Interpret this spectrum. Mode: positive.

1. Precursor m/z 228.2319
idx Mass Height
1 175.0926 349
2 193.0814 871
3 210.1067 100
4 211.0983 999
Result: Composition C14H30NO+; not identified further. A better scan would help confirm this. Some main peaks are unassigned, so the spectrum may be mixed. tR 28.1 min.

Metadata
Organism: Homo sapiens
Instrument: LTQ Orbitrap Velos
Treatment: MERS-CoV expressing RFP infection
Method: lipidomics, positive mode
Material: Calu-3 2B4 cells
Time: 12 hours
Title: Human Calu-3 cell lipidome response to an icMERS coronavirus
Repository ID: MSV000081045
